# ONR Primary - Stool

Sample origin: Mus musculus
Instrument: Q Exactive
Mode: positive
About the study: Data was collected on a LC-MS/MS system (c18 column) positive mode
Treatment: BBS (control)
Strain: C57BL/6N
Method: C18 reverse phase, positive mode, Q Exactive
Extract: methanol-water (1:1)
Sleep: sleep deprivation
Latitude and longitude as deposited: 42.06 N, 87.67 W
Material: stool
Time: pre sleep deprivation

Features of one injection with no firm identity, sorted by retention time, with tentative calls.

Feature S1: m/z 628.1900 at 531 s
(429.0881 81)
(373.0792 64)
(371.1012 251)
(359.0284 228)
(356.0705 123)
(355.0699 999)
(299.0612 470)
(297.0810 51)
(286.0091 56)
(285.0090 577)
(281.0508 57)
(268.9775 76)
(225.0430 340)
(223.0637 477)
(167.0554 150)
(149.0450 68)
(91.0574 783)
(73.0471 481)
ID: Reads as siloxane background ion.

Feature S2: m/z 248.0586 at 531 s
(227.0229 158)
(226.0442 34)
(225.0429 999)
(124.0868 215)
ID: Reads as siloxane background ion.

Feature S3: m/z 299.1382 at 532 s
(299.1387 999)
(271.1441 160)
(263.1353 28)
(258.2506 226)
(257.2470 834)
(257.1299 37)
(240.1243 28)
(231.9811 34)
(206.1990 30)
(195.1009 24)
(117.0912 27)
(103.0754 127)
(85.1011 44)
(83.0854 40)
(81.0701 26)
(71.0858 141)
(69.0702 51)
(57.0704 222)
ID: Composition C17H19N2O3+; not identified further. A better scan would help confirm this.

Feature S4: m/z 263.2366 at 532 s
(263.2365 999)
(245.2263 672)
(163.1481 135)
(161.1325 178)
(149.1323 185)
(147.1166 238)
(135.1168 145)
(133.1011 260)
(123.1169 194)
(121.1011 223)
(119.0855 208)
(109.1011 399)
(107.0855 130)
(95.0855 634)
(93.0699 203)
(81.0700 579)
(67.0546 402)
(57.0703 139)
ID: Composition C18H31O+; not identified further.
Fragment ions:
  57.0703 C4H9+
  67.0546 C5H7+
  81.0700 C6H9+
  93.0699 C7H9+
  95.0855 C7H11+
  107.0855 C8H11+
  109.1011 C8H13+
  119.0855 C9H11+
  121.1011 C9H13+
  123.1169 C9H15+
  133.1011 C10H13+
  135.1168 C10H15+
  147.1166 C11H15+
  149.1323 C11H17+
  161.1325 C12H17+
  163.1481 C12H19+
  245.2263 C18H29+
  263.2365 C18H31O+ (precursor)

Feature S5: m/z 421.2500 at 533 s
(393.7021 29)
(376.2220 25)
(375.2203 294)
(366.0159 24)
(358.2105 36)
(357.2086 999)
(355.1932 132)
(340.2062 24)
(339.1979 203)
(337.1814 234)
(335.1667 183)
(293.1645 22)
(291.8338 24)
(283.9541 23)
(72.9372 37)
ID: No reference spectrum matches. Candidate ion formulas, none certain: C26H33N2O3+, score 0.15.

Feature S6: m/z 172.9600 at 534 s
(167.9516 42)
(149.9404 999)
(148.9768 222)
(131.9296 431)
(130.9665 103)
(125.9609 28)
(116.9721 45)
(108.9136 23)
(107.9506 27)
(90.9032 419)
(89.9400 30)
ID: Reads as inorganic or metal-containing ion.

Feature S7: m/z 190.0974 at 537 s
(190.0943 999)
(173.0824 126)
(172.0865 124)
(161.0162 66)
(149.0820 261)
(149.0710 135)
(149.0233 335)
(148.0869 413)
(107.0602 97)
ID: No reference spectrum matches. No formula scored well. Losses from the precursor: H2O to 172.0865, C2H2O to 148.0869. Low-mass fragments fit 172.0865 C10H10N3+, 149.0820 C7H9N4+, 148.0869 C8H10N3+, 107.0602 C6H7N2+.

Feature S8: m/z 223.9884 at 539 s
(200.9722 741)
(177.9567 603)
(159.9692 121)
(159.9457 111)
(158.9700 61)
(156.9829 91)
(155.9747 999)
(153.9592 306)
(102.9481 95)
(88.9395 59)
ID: Reads as inorganic or metal-containing ion.

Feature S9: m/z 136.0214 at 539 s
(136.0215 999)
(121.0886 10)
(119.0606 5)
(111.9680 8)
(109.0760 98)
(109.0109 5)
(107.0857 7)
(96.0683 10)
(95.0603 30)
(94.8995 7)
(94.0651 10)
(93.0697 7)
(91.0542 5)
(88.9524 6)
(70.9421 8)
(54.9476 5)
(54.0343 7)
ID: Ion formula probably C7H6NS+. A better scan would help confirm this.

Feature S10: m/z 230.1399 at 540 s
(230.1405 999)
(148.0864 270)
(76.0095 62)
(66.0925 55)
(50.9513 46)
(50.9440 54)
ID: Ion C12H16N5+, likely [M+H]+ of C12H15N5; structure open. A better scan would help confirm this.
Fragment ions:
  148.0864 C8H10N3+
  230.1405 C12H16N5+ (precursor)
Possible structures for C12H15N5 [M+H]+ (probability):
  29% Cc1cc(Nc2cc(C)nc(C)n2)nc(C)n1
  71% none of these

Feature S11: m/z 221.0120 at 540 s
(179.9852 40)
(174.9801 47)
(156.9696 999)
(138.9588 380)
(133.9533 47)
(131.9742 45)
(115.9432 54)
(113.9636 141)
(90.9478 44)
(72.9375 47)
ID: Reads as inorganic or metal-containing ion.

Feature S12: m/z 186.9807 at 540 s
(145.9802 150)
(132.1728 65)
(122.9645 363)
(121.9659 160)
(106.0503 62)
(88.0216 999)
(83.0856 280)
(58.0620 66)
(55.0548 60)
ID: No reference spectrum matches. No formula scored well. Losses from the precursor: CH2O2 + H2O to 122.9645.

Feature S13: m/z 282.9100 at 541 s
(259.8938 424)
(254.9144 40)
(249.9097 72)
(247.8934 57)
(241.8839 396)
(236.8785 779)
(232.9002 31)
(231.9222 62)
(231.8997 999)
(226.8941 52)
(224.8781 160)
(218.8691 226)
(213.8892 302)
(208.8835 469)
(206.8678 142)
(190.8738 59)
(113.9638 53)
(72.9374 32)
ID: Reads as inorganic or metal-containing ion.

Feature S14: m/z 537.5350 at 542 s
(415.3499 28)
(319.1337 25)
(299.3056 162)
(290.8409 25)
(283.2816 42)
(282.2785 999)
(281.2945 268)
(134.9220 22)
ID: Tentatively N-[2-(hexadecanoylamino)ethyl]hexadecanamide, CCCCCCCCCCCCCCCC(=O)NCCNC(=O)CCCCCCCCCCCCCCC or a related isomer (C34H68N2O2, [M+H]+). Likely class: Fatty Acyls.
Fragment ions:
  281.2945 C18H37N2+
  282.2785 C18H36NO+
  299.3056 C18H39N2O+
Possible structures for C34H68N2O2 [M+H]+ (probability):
  68% N-[2-(hexadecanoylamino)ethyl]hexadecanamide, CCCCCCCCCCCCCCCC(=O)NCCNC(=O)CCCCCCCCCCCCCCC
  32% none of these

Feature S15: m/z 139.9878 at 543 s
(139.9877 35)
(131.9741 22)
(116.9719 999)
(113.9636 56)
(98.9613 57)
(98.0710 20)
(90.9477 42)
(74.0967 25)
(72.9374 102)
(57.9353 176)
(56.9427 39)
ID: Likely nickel adduct ion: NiC4H6N2+.
